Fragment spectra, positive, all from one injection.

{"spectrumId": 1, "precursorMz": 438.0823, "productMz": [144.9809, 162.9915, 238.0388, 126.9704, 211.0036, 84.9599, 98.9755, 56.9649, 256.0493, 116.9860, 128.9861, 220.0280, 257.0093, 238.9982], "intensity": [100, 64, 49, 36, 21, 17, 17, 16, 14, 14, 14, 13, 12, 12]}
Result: Probably not a sample metabolite as such: calcium adduct ion, CaC12H27O12Cl+. Collision energy 60.

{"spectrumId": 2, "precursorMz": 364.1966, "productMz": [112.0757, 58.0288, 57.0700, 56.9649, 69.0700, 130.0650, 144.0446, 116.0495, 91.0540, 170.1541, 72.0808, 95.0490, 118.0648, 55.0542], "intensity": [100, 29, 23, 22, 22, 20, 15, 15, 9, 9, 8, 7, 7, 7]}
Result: Candidate ion formulas, none certain: C16H30NO8+ 0.74. If C16H30NO8+: peaks explained: 170.1541 C10H20NO+, 95.0490 C6H7O+, 91.0540 C7H7+, 69.0700 C5H9+, 57.0700 C4H9+, 55.0542 C4H7+. Collision energy 80.

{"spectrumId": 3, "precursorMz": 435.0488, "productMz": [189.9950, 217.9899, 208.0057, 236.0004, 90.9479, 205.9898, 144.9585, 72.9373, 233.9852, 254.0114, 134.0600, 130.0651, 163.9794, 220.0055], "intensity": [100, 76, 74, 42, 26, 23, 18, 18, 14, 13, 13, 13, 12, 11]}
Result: Probably not a sample metabolite as such: iron adduct ion, FeC17H19N2O8+. Collision energy 80.

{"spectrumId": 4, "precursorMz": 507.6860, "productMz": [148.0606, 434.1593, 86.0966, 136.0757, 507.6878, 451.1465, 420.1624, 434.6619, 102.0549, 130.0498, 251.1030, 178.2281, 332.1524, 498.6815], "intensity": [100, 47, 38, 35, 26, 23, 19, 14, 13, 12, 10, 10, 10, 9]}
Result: Fragments with one fitting formula: 148.0606 C5H10NO4+, 136.0757 C8H10NO+, 130.0498 C5H8NO3+, 102.0549 C4H8NO2+, 86.0966 C5H12N+. Commonly read as 136.0757 (tyrosine immonium), 86.0966 (leucine or isoleucine immonium), though other structures fit. Collision energy 20.

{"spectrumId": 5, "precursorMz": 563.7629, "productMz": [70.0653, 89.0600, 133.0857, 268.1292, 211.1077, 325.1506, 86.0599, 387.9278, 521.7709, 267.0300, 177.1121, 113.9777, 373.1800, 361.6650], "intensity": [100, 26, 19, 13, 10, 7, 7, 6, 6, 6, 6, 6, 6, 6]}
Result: Fragments with one fitting formula: 133.0857 C6H13O3+, 89.0600 C4H9O2+, 86.0599 C4H8NO+, 70.0653 C4H8N+. Commonly read as 133.0857 (polyethylene glycol unit), 89.0600 (polyethylene glycol unit), 70.0653 (proline immonium), though other structures fit. Collision energy 40.

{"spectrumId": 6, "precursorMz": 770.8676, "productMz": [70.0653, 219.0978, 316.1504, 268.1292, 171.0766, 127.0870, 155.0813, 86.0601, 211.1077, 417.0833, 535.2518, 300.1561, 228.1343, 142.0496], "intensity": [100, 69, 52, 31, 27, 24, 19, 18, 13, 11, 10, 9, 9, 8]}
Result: Fragments with one fitting formula: 171.0766 C7H11N2O3+, 155.0813 C7H11N2O2+, 127.0870 C6H11N2O+, 86.0601 C4H8NO+, 70.0653 C4H8N+. Commonly read as 70.0653 (proline immonium), though other structures fit. Collision energy 40.

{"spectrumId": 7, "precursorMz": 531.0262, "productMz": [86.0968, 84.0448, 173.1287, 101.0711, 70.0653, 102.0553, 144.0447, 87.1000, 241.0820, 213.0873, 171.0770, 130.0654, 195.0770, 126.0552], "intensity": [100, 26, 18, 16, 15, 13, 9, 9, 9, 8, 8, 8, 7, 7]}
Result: Fragments with one fitting formula: 173.1287 C8H17N2O2+, 171.0770 C7H11N2O3+, 130.0654 C9H8N+, 126.0552 C6H8NO2+, 102.0553 C4H8NO2+, 101.0711 C4H9N2O+, 86.0968 C5H12N+, 84.0448 C4H6NO+, 70.0653 C4H8N+. Commonly read as 86.0968 (leucine or isoleucine immonium), 84.0448 (glutamate or glutamine fragment), though other structures fit. Collision energy 40.

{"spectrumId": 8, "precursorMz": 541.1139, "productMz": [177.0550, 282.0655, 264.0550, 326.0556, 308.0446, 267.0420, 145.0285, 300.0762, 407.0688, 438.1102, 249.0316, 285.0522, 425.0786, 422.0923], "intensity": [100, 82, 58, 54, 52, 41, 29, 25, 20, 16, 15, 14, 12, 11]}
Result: No annotation. Collision energy 40.

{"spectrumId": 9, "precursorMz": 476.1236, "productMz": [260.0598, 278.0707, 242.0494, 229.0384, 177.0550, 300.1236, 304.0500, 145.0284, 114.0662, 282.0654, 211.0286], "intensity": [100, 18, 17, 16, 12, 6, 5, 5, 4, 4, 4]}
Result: Unassigned. Collision energy 40.

{"spectrumId": 10, "precursorMz": 438.2346, "productMz": [220.1076, 235.1549, 263.1499, 295.1761, 394.2448, 281.1605, 110.0707, 221.1114, 236.1587, 136.0863, 98.0958], "intensity": [100, 85, 36, 26, 15, 9, 8, 7, 7, 7, 6], "assignment": ["C11H14N3O2+", "", "", "C14H23N4O3+ (C6H9NO3 lost)", "C19H32N5O4+ (CO2 lost)", "C13H21N4O3+ (C7H11NO3 lost)", "C5H8N3+", "", "", "C7H10N3+", "C6H12N+"]}
Result: Likely formula C20H31N5O6 ([M+H]+, ion C20H32N5O6+). Likely class: Carboxylic acids and derivatives. A better scan would help confirm this. Collision energy 25.

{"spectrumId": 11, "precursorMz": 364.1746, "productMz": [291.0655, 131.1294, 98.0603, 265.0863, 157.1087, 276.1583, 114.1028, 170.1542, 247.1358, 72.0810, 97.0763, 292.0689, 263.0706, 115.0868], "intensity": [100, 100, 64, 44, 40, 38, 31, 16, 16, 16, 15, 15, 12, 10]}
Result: Ion formula probably C19H26NO6+. Possibly formed in the source. Collision energy 40.

{"spectrumId": 12, "precursorMz": 399.0927, "productMz": [399.0934, 223.0604, 223.0949, 255.1958, 355.1374], "intensity": [100, 35, 3, 2, 2], "assignment": ["precursor", "C11H11O5+ (C6H8O6 lost)", "", "", ""]}
Result: Ion formula probably C17H19O11+. Collision energy 10.

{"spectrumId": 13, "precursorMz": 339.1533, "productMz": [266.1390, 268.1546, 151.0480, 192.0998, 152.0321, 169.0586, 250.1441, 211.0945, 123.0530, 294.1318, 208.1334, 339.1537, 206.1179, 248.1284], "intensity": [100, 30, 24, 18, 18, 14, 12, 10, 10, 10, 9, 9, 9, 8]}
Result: Candidate ion formulas, none certain: C14H24N2NaO6+ 0.32. Collision energy 40.

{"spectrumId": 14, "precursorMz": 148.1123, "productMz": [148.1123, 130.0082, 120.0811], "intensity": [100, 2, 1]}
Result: Likely formula C10H13N ([M+H]+, ion C10H14N+). Collision energy 10.

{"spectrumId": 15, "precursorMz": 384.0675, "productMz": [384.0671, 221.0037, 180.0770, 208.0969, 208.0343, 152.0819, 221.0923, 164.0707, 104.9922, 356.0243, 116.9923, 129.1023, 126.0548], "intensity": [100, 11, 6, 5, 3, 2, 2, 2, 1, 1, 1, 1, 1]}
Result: Candidate ion formulas, none certain: C15H15FN3O6S+ 0.08. Mass differences fit C6H8O6 to 208.0343. Fragments with one fitting formula: 152.0819 C7H10N3O+, 129.1023 C6H13N2O+, 126.0548 C6H8NO2+. Collision energy 20.

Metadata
Source given for the study: Homo sapiens
Title: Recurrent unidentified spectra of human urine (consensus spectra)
